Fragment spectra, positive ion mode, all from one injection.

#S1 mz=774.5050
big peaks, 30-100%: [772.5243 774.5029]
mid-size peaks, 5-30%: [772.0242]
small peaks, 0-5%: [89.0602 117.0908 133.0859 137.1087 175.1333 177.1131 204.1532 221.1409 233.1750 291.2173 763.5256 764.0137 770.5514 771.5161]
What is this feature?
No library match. Formula: undetermined. Small ions: 133.0859 C6H13O3+, 117.0908 C6H13O2+. tR 472 s.

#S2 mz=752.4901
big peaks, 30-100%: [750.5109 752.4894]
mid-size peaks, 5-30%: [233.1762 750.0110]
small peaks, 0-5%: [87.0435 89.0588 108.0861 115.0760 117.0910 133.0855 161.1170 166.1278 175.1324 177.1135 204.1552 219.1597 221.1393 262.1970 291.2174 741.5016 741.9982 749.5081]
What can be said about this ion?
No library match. Formula: undetermined. Small ions: 133.0855 C6H13O3+, 117.0910 C6H13O2+. tR 473 s.

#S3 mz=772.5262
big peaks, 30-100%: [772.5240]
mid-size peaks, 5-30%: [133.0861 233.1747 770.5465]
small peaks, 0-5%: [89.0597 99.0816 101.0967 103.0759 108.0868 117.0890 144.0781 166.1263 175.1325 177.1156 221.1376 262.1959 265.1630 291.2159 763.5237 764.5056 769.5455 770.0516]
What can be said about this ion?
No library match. Formula: undetermined. Small ions: 133.0861 C6H13O3+, 103.0759 C5H11O2+, 89.0597 C4H9O2+. Commonly read as 133.0861 (polyethylene glycol unit), 89.0597 (polyethylene glycol unit), though other structures fit. tR 472 s.
